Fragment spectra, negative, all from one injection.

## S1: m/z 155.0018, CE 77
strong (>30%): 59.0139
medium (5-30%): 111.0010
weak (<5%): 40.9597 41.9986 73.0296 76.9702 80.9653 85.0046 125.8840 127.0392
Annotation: Best ion formula, uncertain: C3H7O5S-. A better scan would help confirm this. Estimated probability 0.75. It comes off at 1.5 min.
Peak assignments: 59.0139 C2H3O2- (CH4O3S lost) | 76.9702 CHO2S- (C2H6O3 lost)

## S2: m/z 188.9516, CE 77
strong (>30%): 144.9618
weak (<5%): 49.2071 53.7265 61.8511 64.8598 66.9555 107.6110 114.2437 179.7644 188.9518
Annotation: Likely formula C7H4Cl2O2 ([M-H]-, ion C7H3Cl2O2-). Likely class: Benzene and substituted derivatives. A better scan would help confirm this. Estimated probability 0.92. It comes off at 1.4 min.
Peak assignments: 144.9618 C6H3Cl2- (CO2 lost) | 188.9518 C7H3Cl2O2- (precursor)
Structure candidates for C7H4Cl2O2 [M-H]-, most likely first: 2,4-Dichlorobenzoic acid, O=C(O)c1ccc(Cl)cc1Cl, p=37% | 3,4-dichlorobenzoic acid, O=C(O)c1ccc(Cl)c(Cl)c1, p=14% | 2,5-dichlorobenzoic acid, O=C(O)c1cc(Cl)ccc1Cl, p=12% | not listed, p=37%

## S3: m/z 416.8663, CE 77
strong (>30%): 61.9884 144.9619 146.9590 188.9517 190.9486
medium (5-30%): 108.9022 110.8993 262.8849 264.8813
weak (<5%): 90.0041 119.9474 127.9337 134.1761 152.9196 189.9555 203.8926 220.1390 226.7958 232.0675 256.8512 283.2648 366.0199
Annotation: Likely inorganic or metal-containing ion. Estimated probability 0.80. It comes off at 1.1 min.

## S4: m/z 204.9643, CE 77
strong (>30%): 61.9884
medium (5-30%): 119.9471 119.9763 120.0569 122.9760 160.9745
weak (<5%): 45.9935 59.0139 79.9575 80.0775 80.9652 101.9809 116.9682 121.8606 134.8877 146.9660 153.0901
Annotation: Ion formula C8H5Cl2O2-; adduct and structure open. The selected precursor is its M+2 isotope peak. It comes off at 1.3 min.

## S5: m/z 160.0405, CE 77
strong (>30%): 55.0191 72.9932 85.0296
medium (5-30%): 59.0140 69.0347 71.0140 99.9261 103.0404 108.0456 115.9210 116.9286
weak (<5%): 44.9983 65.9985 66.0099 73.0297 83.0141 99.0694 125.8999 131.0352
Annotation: Best ion formula, uncertain: C9H6NO2-. It comes off at 1.5 min.

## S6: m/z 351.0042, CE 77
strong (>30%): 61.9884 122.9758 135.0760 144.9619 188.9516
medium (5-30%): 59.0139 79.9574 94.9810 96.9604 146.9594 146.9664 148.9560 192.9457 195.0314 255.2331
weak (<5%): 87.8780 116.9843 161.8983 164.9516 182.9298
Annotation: Best ion formula, uncertain: C13H13Cl2O7-. It comes off at 1.4 min.

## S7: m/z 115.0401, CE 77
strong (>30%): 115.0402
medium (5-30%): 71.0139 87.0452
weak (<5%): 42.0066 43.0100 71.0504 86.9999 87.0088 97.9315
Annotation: Tentatively 2-Oxopentanoic acid, CCCC(=O)C(=O)O (C5H8O3, [M-H]-). Estimated probability 0.50. It comes off at 1.4 min.
Peak assignments: 71.0139 C3H3O2- (C2H4O lost) | 71.0504 C4H7O- (CO2 lost) | 87.0088 C3H3O3- (C2H4 lost) | 87.0452 C4H7O2- (CO lost) | 115.0402 C5H7O3- (precursor)
Structure candidates for C5H8O3 [M-H]-, most likely first: 2-Oxopentanoic acid, CCCC(=O)C(=O)O, p=50% | alpha-Ketoisovaleric acid, CC(C)C(=O)C(=O)O, p=8% | not listed, p=42%

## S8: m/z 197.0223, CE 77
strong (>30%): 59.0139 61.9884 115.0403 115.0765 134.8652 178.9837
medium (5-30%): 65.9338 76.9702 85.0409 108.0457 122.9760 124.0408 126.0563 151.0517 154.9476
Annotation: Ion formula C6H10ClO5-; adduct and structure open. This ion alone may not settle the call. Much of the strong signal is not assigned to this ion. It comes off at 1.4 min.

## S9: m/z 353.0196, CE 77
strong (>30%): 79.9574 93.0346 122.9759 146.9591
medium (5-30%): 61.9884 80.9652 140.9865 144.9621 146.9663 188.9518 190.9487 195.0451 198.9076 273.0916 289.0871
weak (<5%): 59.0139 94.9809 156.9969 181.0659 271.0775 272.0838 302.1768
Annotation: Small ions: 93.0346 C6H5O-. Ranked ion formulas (unconfirmed): C12H9N4O7S- (score 0.24, explains 54%). The spectrum may be mixed. It comes off at 1.5 min.

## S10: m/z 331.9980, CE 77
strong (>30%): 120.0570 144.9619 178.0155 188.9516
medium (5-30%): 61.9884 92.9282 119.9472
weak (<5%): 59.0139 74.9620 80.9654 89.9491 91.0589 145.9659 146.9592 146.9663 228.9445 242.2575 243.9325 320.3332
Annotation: Likely metal adduct ion. Estimated probability 0.51. It comes off at 1.5 min.

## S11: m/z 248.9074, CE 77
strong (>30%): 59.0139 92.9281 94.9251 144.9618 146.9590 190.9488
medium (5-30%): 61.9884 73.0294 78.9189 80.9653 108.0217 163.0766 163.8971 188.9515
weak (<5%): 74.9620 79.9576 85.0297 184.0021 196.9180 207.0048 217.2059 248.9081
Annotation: Likely inorganic or metal-containing ion. Estimated probability 0.80. It comes off at 1.2 min.

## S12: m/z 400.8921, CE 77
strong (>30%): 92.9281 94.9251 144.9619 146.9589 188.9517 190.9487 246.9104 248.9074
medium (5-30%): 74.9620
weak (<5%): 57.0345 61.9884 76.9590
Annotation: Likely inorganic or metal-containing ion. Estimated probability 0.80. It comes off at 1.2 min.

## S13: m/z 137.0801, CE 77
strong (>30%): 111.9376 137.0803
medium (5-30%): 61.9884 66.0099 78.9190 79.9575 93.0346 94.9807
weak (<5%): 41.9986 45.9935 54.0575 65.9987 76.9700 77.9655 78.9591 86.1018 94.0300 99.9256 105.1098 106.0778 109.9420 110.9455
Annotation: Not annotated. It comes off at 1.3 min.

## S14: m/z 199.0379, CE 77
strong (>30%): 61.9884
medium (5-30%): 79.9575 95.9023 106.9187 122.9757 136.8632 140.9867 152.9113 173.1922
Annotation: Likely inorganic or metal-containing ion. Estimated probability 0.80. It comes off at 1.4 min.

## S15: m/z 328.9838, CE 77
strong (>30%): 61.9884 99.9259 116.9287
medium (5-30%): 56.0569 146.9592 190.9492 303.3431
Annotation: Likely inorganic or metal-containing ion. Estimated probability 0.65. It comes off at 1.1 min.

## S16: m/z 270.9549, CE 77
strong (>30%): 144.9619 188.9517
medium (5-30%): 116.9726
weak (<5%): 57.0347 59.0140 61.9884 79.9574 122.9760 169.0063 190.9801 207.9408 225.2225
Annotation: Likely formula C8H6Cl2O2 ([M-H+HCOONa]-, ion C9H6Cl2NaO4-). This ion alone may not settle the call. Estimated probability 0.83. It comes off at 1.2 min.
Peak assignments: 116.9726 C2H3ClNaO2- | 144.9619 C6H3Cl2- | 188.9517 C7H3Cl2O2- (C2H3NaO2 lost)

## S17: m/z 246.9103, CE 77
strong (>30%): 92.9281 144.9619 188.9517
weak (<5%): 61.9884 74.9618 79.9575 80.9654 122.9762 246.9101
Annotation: Likely inorganic or metal-containing ion. Estimated probability 0.80. It comes off at 1.2 min.

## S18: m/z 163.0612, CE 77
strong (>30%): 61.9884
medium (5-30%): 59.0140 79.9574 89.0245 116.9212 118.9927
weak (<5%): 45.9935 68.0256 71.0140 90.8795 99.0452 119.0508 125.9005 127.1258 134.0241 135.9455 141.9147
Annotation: Ion formula C6H11O5-; adduct and structure open. Much of the strong signal is not assigned to this ion. The spectrum may be mixed. It comes off at 1.5 min.

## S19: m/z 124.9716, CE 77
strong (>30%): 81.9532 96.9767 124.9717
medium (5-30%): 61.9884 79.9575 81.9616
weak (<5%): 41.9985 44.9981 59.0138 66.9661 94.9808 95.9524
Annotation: Likely inorganic or metal-containing ion. Estimated probability 0.80. It comes off at 1.4 min.

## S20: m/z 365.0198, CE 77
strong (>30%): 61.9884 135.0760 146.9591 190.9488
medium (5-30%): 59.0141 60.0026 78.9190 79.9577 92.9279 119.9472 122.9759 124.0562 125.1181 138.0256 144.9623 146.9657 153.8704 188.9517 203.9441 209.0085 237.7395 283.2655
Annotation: Likely inorganic or metal-containing ion. A better scan would help confirm this. Estimated probability 0.78. It comes off at 1.2 min.

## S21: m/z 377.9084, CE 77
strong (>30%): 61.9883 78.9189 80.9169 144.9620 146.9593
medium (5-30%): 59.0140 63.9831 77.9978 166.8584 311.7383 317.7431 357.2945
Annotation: Likely inorganic or metal-containing ion. Estimated probability 0.80. It comes off at 1.2 min.

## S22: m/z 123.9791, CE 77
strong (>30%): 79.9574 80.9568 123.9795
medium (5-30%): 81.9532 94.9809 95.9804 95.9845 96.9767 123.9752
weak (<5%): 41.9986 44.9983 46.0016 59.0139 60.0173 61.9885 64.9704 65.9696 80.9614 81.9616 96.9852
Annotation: Likely formula C2H4O4S ([M-H]-, ion C2H3O4S-). The selected precursor is its M+1 isotope peak. Estimated probability 0.93. It comes off at 1.3 min.

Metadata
Organism or sample type: Mus musculus
Instrument: Thermo orbitrap exploris 240
Treatment: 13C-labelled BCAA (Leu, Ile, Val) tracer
Time: 2 h
Genotype: control (empty vector)
Material: differentiated brown adipocytes
Sample: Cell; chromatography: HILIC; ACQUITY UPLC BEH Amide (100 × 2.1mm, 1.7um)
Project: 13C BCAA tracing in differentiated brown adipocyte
